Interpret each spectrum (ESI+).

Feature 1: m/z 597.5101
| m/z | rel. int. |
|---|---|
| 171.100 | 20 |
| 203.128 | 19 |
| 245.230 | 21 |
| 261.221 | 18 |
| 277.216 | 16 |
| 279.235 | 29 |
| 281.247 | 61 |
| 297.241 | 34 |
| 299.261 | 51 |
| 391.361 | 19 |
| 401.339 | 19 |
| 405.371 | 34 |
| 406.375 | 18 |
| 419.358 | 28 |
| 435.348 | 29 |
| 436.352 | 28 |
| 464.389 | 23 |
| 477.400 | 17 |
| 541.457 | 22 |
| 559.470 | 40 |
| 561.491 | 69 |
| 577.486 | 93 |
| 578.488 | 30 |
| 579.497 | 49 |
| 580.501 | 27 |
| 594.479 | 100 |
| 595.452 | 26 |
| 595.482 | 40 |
Best ion formula, uncertain: C36H69O6+. Eluted at 352 s.

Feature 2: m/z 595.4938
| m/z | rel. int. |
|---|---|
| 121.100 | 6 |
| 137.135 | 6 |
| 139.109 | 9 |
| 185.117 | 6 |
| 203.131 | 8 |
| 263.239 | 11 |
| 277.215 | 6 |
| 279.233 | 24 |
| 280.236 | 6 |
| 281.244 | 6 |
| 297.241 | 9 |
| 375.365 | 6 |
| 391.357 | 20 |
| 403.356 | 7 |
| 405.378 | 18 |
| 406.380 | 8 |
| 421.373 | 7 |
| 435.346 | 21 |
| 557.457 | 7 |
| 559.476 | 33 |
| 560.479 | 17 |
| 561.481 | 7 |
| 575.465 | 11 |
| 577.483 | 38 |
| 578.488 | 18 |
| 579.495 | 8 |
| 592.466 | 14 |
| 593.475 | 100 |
Best ion formula, uncertain: C36H67O6+. Confidence 0.76. Eluted at 344 s.
Peaks: 121.100: C9H13+; 185.117: C10H17O3+; 263.239: C18H31O+; 277.215: C18H29O2+; 279.233: C18H31O2+; 297.241: C18H33O3+; 375.365: C26H47O+; 391.357: C26H47O2+; 403.356: C27H47O2+; 435.346: C27H47O4+; 559.476: C36H63O4+ (loss of 2 H2O); 577.483: C36H65O5+ (loss of H2O)

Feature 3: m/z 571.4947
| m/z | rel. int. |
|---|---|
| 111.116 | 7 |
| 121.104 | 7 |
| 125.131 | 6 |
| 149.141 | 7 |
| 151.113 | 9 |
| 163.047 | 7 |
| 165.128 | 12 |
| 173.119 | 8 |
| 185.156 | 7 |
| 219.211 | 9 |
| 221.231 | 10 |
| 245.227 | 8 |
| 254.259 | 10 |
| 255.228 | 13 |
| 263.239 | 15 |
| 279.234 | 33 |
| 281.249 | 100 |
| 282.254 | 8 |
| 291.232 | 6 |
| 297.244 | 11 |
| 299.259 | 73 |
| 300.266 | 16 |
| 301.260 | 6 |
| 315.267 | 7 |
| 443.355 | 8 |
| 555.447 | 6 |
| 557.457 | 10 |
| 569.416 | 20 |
Best ion formula, uncertain: C34H67O6+. Confidence 0.59. Eluted at 345 s.
Peaks: 111.116: C8H15+; 125.131: C9H17+; 151.113: C10H15O+; 165.128: C11H17O+; 185.156: C11H21O2+; 219.211: C16H27+; 245.227: C18H29+; 263.239: C18H31O+; 279.234: C18H31O2+; 281.249: C18H33O2+; 291.232: C19H31O2+; 297.244: C18H33O3+; 299.259: C18H35O3+

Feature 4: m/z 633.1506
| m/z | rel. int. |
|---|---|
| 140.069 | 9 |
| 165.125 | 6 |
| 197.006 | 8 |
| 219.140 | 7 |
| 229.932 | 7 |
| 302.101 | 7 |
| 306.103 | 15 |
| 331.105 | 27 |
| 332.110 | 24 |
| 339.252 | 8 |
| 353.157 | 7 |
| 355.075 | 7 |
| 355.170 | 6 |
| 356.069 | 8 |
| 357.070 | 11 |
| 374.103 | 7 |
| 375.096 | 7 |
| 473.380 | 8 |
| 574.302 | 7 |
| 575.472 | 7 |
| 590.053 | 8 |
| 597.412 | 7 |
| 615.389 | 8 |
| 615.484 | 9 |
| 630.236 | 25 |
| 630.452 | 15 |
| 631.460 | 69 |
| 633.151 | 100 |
Best ion formula, uncertain: C27H30NaO16+. Another ion of the same compound would help confirm this. Eluted at 345 s.

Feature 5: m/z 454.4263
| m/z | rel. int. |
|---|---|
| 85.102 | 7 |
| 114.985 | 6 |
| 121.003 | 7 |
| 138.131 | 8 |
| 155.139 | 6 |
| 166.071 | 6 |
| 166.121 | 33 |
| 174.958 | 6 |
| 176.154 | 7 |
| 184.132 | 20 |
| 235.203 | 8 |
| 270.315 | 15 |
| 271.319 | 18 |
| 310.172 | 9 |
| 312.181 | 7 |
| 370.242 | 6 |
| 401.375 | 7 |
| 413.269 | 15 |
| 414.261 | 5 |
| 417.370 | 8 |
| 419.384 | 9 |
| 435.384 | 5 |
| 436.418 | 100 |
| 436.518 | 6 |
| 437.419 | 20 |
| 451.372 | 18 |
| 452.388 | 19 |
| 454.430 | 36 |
Best ion formula, uncertain: C28H56NO3+. Confidence 0.82. Eluted at 353 s.
Peaks: 85.102: C6H13+; 166.121: C10H16NO+; 184.132: C10H18NO2+; 270.315: C18H40N+; 401.375: C28H49O+ (loss of 2 H2O + NH3); 419.384: C28H51O2+ (loss of H2O + NH3); 436.418: C28H54NO2+ (loss of H2O); 454.430: C28H56NO3+ (precursor)

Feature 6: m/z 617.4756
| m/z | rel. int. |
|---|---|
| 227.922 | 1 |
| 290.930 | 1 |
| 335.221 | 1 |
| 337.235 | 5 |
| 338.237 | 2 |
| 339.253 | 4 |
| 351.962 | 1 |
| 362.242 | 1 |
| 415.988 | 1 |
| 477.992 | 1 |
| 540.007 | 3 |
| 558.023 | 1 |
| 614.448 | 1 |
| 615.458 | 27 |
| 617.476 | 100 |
C36H66NaO6+; most likely C36H66O6 as [M+Na]+. No structure assigned. Eluted at 344 s.

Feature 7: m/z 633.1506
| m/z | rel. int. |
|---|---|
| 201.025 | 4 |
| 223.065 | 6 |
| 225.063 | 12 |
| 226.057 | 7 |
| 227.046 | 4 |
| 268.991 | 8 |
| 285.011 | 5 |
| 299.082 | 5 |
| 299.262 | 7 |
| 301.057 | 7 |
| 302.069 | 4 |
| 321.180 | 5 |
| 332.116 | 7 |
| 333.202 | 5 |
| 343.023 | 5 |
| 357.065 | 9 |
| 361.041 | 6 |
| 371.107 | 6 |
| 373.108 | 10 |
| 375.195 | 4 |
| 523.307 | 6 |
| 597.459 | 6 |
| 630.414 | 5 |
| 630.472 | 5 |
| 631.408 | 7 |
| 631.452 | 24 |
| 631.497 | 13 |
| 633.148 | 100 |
Best ion formula, uncertain: C27H30NaO16+. Another ion of the same compound would help confirm this. Confidence 0.72. Eluted at 344 s.
Peaks: 201.025: C4H9O9+; 225.063: C7H13O8+; 227.046: C15H8NaO+; 285.011: C7H9O12+; 301.057: C12H13O9+; 321.180: C20H26NaO2+; 633.148: C27H30NaO16+ (precursor)

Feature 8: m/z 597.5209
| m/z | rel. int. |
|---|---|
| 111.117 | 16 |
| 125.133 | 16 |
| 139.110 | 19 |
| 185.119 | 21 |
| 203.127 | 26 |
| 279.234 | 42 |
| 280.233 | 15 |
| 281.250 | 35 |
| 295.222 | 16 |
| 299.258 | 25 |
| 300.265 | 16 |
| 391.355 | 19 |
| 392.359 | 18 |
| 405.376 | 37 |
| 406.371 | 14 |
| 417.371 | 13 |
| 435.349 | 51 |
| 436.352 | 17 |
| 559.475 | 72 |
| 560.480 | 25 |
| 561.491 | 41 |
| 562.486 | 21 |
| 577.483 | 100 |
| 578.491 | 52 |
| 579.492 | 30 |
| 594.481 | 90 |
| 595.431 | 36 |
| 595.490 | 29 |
Mass differences fit H2O + NH3 to 562.486. Low-mass fragments fit 125.133 C9H17+, 111.117 C8H15+. No confident formula. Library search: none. Eluted at 350 s.

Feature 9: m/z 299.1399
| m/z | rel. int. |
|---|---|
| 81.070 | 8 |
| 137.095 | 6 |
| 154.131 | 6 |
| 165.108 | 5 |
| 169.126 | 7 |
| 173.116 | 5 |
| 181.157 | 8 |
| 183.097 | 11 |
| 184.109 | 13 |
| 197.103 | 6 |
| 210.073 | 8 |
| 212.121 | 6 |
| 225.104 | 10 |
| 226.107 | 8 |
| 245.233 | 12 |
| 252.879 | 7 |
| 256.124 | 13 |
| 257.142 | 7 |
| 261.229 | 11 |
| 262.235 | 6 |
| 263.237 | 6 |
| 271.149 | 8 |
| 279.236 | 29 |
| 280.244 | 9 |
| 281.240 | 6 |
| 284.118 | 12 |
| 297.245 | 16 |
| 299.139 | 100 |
Best ion formula, uncertain: C17H19N2O3+. A better scan would help confirm this. Eluted at 347 s.

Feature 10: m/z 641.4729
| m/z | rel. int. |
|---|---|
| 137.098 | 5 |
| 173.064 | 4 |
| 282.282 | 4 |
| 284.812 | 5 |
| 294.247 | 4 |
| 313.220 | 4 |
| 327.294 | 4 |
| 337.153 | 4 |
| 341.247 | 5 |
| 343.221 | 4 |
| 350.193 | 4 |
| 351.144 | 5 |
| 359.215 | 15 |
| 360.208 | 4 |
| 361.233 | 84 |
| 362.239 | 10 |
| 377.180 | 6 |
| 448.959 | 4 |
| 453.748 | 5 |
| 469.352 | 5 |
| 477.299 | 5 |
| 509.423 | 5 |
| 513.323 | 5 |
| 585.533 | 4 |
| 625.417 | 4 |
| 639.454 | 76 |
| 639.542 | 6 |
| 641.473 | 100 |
Best ion formula, uncertain: C40H65O6+. A better scan would help confirm this. Some main peaks are unassigned, so the spectrum may be mixed. Eluted at 354 s.

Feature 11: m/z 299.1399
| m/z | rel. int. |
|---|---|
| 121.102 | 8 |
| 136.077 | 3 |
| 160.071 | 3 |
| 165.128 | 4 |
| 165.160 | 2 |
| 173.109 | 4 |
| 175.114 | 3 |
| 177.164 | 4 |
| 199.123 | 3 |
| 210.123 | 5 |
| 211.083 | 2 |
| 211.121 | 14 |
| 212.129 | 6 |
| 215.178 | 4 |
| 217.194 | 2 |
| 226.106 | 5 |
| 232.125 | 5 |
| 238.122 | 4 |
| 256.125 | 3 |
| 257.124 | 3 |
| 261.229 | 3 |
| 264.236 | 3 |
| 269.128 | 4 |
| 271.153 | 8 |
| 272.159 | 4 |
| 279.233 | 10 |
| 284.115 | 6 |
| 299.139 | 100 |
Best ion formula, uncertain: C17H19N2O3+. A better scan would help confirm this. Eluted at 346 s.

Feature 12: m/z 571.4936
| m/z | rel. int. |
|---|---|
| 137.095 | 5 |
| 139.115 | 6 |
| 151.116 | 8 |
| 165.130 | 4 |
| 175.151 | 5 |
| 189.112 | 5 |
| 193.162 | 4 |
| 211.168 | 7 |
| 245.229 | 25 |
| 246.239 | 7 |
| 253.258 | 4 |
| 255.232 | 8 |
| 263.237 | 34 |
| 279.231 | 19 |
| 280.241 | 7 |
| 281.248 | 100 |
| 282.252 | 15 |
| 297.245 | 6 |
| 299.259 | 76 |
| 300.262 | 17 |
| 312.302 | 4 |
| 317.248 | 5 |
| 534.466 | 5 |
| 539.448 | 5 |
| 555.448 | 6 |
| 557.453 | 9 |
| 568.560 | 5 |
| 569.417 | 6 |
Best ion formula, uncertain: C34H67O6+. Confidence 0.83. Eluted at 344 s.
Peaks: 137.095: C9H13O+; 189.112: C9H17O4+; 211.168: C13H23O2+; 245.229: C18H29+; 255.232: C16H31O2+; 263.237: C18H31O+; 279.231: C18H31O2+; 281.248: C18H33O2+; 297.245: C18H33O3+; 299.259: C18H35O3+

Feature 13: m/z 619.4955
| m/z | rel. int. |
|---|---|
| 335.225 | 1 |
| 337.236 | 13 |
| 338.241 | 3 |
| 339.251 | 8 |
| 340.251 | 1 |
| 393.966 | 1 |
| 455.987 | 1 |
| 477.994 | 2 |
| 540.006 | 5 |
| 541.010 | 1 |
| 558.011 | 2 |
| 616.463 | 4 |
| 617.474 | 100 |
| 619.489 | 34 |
Best ion formula, uncertain: C36H68NaO6+. Another ion of the same compound would help confirm this. Eluted at 350 s.

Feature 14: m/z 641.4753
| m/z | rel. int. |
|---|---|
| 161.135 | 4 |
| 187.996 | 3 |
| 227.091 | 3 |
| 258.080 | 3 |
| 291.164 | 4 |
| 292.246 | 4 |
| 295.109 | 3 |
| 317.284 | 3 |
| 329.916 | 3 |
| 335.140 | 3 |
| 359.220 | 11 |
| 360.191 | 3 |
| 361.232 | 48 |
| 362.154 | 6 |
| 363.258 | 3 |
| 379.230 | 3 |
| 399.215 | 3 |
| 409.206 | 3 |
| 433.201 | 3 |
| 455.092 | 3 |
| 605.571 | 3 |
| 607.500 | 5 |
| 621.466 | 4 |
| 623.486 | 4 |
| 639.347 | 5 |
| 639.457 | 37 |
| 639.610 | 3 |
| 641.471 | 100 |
Best ion formula, uncertain: C40H65O6+. A better scan would help confirm this. Eluted at 355 s.

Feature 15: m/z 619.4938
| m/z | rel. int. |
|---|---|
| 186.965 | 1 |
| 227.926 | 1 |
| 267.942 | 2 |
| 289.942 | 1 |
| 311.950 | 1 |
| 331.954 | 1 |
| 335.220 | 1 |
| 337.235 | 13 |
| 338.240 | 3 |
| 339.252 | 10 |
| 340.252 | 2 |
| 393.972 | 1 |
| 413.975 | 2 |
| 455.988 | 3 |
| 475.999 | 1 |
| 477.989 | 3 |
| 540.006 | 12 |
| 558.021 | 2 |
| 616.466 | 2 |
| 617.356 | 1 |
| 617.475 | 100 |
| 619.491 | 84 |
Best ion formula, uncertain: C36H68NaO6+. Another ion of the same compound would help confirm this. Eluted at 352 s.

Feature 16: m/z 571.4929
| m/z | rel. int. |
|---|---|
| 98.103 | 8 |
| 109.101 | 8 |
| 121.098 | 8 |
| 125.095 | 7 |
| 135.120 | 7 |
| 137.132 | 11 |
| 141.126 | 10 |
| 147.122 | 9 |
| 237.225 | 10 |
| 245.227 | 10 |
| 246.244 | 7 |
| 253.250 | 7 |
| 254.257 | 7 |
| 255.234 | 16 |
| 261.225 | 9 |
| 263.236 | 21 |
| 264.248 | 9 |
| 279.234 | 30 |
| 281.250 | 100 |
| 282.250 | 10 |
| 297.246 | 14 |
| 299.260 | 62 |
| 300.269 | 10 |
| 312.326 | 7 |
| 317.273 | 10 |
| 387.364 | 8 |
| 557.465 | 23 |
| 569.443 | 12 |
Best ion formula, uncertain: C34H67O6+. Confidence 0.75. Eluted at 349 s.
Candidates for C34H66O6 [M+H]+, with the chance of each: 2-(16-hydroxyhexadecanoyloxy)ethyl 16-hydroxyhexadecanoate, O=C(CCCCCCCCCCCCCCCO)OCCOC(=O)CCCCCCCCCCCCCCCO, p=0.08; 1-(16-hydroxyhexadecanoyloxy)ethyl 16-hydroxyhexadecanoate, CC(OC(=O)CCCCCCCCCCCCCCCO)OC(=O)CCCCCCCCCCCCCCCO, p=0.05; other, p=0.87
Peaks: 109.101: C8H13+; 125.095: C8H13O+; 137.132: C10H17+; 141.126: C9H17O+; 245.227: C18H29+; 253.250: C17H33O+; 255.234: C16H31O2+; 263.236: C18H31O+; 279.234: C18H31O2+; 281.250: C18H33O2+; 297.246: C18H33O3+; 299.260: C18H35O3+

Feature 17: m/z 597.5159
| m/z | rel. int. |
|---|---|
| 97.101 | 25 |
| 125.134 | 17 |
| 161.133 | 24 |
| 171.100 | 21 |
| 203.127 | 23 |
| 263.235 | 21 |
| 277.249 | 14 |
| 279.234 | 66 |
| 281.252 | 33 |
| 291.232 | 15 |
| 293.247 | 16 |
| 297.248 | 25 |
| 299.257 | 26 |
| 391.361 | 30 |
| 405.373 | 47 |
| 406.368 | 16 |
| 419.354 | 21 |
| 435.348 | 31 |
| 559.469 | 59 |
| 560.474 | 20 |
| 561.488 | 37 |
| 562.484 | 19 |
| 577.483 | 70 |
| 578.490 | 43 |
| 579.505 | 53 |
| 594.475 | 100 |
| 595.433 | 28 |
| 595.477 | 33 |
Best ion formula, uncertain: C36H69O6+. A better scan would help confirm this. Confidence 0.70. Eluted at 351 s.
Peaks: 97.101: C7H13+; 125.134: C9H17+; 161.133: C12H17+; 171.100: C9H15O3+; 203.127: C10H19O4+; 263.235: C18H31O+; 279.234: C18H31O2+; 291.232: C19H31O2+; 293.247: C19H33O2+; 299.257: C18H35O3+; 391.361: C26H47O2+; 405.373: C27H49O2+; 561.488: C36H65O4+ (loss of 2 H2O); 579.505: C36H67O5+ (loss of H2O)

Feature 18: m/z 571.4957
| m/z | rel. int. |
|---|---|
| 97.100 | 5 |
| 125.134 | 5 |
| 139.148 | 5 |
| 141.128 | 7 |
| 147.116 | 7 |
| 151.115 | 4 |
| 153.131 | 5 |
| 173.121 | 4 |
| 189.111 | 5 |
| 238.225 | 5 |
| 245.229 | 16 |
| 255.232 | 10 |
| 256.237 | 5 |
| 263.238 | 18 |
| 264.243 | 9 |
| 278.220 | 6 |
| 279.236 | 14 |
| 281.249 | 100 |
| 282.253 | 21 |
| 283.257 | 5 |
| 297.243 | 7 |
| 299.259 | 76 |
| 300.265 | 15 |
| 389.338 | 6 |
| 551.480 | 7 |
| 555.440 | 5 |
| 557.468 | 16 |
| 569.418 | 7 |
C34H67O6+; most likely C34H66O6 as [M+H]+. No structure assigned. Confidence 0.78. Eluted at 348 s.
Peaks: 97.100: C7H13+; 125.134: C9H17+; 139.148: C10H19+; 141.128: C9H17O+; 147.116: C11H15+; 189.111: C9H17O4+; 255.232: C16H31O2+; 263.238: C18H31O+; 281.249: C18H33O2+; 297.243: C18H33O3+; 299.259: C18H35O3+

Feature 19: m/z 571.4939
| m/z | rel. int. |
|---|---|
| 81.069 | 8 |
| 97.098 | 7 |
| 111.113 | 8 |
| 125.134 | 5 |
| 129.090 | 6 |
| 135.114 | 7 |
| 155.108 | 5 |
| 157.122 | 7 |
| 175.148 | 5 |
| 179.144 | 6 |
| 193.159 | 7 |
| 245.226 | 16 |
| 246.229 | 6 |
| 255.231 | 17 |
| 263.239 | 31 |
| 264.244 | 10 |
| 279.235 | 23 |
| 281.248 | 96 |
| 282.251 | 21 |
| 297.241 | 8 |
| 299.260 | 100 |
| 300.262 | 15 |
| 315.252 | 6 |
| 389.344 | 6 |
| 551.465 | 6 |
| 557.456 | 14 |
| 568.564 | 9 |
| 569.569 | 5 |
C34H67O6+; most likely C34H66O6 as [M+H]+. No structure assigned. Confidence 0.79. Eluted at 347 s.
Peaks: 81.069: C6H9+; 125.134: C9H17+; 129.090: C7H13O2+; 155.108: C9H15O2+; 157.122: C9H17O2+; 175.148: C13H19+; 179.144: C12H19O+; 193.159: C13H21O+; 245.226: C18H29+; 255.231: C16H31O2+; 263.239: C18H31O+; 279.235: C18H31O2+; 281.248: C18H33O2+; 297.241: C18H33O3+; 299.260: C18H35O3+; 315.252: C18H35O4+

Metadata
Organism: Homo sapiens
Mass spectrometer: maXis
Preparation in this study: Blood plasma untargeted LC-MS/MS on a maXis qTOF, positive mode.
Method: LC-MS/MS positive mode maXis
Clinical group: before antibiotics
Time: 030 min after dosing
Material: blood plasma
Treatment: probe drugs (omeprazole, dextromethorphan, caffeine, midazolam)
Dataset: INN - Drug Metabolism Blood
Keywords: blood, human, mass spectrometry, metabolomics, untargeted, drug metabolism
